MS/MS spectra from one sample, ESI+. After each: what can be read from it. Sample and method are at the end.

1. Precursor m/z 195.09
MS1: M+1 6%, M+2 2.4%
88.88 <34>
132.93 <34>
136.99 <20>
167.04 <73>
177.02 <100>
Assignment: Ion formula probably C8H11N4O2+. This spectrum alone may not be enough to confirm it. Retention time: 439 s. Energy setting: 35.

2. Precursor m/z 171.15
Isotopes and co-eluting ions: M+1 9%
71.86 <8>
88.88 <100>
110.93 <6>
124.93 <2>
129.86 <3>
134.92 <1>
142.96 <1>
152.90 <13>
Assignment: Ion formula probably C9H19N2O+. This spectrum alone may not be enough to confirm it. Retention time: 441 s. Energy setting: 35.

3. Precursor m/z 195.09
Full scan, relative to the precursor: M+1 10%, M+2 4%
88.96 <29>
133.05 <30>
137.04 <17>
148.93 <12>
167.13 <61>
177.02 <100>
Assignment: Ion formula probably C8H11N4O2+. This spectrum alone may not be enough to confirm it. Retention time: 442 s. Energy setting: 35.

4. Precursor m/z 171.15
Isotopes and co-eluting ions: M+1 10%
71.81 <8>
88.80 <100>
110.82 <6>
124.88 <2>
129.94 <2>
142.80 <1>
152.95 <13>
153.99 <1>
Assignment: Ion formula probably C9H19N2O+. This spectrum alone may not be enough to confirm it. Retention time: 443 s. Energy setting: 35.

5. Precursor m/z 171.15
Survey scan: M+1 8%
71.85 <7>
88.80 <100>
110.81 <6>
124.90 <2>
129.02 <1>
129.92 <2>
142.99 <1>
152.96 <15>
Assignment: Ion formula probably C9H19N2O+. This spectrum alone may not be enough to confirm it. Retention time: 444 s. Energy setting: 35.

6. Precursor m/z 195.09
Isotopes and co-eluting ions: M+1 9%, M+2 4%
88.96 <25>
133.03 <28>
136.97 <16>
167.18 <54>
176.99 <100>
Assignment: Ion formula probably C8H11N4O2+. This spectrum alone may not be enough to confirm it. Retention time: 445 s. Energy setting: 35.

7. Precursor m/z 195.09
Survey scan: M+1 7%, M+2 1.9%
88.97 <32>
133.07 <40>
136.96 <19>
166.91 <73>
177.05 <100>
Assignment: Ion formula probably C8H11N4O2+. This spectrum alone may not be enough to confirm it. Retention time: 446 s. Energy setting: 35.

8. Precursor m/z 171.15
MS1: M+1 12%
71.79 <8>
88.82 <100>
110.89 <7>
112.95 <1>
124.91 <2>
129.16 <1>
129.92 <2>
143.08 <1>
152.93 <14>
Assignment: Ion formula probably C9H19N2O+. This spectrum alone may not be enough to confirm it. Retention time: 447 s. Energy setting: 35.

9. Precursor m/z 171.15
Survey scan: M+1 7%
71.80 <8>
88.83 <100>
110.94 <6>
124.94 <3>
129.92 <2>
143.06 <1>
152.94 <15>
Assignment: Ion formula probably C9H19N2O+. This spectrum alone may not be enough to confirm it. Retention time: 448 s. Energy setting: 35.

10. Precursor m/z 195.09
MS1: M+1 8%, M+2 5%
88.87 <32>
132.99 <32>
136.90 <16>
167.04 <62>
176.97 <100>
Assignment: Ion formula probably C8H11N4O2+. This spectrum alone may not be enough to confirm it. Retention time: 448 s. Energy setting: 35.

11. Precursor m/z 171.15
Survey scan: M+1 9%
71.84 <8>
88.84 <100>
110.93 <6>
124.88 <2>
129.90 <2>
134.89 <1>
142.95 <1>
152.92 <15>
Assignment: Ion formula probably C9H19N2O+. This spectrum alone may not be enough to confirm it. Retention time: 450 s. Energy setting: 35.

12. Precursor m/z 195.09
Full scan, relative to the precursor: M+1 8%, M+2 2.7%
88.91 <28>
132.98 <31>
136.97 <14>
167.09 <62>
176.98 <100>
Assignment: Ion formula probably C8H11N4O2+. This spectrum alone may not be enough to confirm it. Retention time: 450 s. Energy setting: 35.

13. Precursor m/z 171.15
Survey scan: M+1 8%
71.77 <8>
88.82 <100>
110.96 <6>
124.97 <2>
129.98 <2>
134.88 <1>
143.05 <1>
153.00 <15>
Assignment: Ion formula probably C9H19N2O+. This spectrum alone may not be enough to confirm it. Retention time: 452 s. Energy setting: 35.

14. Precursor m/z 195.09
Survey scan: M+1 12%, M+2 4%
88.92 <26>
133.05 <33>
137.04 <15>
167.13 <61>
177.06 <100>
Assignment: Ion formula probably C8H11N4O2+. This spectrum alone may not be enough to confirm it. Retention time: 452 s. Energy setting: 35.

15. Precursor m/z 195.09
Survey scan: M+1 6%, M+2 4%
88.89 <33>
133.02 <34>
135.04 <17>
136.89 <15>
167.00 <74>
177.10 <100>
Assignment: Ion formula probably C8H11N4O2+. This spectrum alone may not be enough to confirm it. Retention time: 454 s. Energy setting: 35.

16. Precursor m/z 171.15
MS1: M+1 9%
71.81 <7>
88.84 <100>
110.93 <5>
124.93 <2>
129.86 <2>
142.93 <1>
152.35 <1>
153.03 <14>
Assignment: Ion formula probably C9H19N2O+. This spectrum alone may not be enough to confirm it. Retention time: 454 s. Energy setting: 35.

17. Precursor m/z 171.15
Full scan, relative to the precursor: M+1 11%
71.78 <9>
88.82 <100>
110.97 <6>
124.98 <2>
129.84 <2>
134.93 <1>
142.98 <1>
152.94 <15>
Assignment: Ion formula probably C9H19N2O+. This spectrum alone may not be enough to confirm it. Retention time: 456 s. Energy setting: 35.

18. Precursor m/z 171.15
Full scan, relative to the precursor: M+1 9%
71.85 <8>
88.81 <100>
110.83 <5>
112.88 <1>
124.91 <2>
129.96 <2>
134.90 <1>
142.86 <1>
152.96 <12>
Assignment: Ion formula probably C9H19N2O+. This spectrum alone may not be enough to confirm it. Retention time: 457 s. Energy setting: 35.

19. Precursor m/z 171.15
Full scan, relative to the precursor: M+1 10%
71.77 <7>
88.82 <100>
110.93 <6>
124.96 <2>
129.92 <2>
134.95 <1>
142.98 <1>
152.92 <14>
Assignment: Ion formula probably C9H19N2O+. This spectrum alone may not be enough to confirm it. Retention time: 460 s. Energy setting: 35.

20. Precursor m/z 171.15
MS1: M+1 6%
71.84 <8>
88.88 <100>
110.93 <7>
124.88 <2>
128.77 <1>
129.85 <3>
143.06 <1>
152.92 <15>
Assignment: Ion formula probably C9H19N2O+. This spectrum alone may not be enough to confirm it. Retention time: 461 s. Energy setting: 35.

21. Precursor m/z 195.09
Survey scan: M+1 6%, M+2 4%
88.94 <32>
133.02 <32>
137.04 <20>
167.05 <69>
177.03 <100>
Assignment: Ion formula probably C8H11N4O2+. This spectrum alone may not be enough to confirm it. Retention time: 463 s. Energy setting: 35.

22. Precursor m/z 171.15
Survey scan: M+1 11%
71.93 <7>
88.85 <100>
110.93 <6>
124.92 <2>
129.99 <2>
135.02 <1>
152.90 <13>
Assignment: Ion formula probably C9H19N2O+. This spectrum alone may not be enough to confirm it. Retention time: 463 s. Energy setting: 35.

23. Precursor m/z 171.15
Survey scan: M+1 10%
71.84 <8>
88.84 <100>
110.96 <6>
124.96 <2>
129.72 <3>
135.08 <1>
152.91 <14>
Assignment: Ion formula probably C9H19N2O+. This spectrum alone may not be enough to confirm it. Retention time: 465 s. Energy setting: 35.

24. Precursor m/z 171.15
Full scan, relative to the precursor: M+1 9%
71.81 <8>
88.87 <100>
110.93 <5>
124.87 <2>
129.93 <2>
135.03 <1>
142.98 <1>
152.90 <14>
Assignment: Ion formula probably C9H19N2O+. This spectrum alone may not be enough to confirm it. Retention time: 468 s. Energy setting: 35.

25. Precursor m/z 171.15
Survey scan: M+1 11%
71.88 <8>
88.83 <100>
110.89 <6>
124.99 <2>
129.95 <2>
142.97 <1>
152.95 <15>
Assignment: Ion formula probably C9H19N2O+. This spectrum alone may not be enough to confirm it. Retention time: 470 s. Energy setting: 35.

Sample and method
Study organism: Solanum lycopersicum
Mass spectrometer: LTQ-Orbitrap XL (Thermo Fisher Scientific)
Sample: tissue: fruit; isolate: KTP001; organism: Solanum lycopersicum; dev stage: stage 1 fruit
Study: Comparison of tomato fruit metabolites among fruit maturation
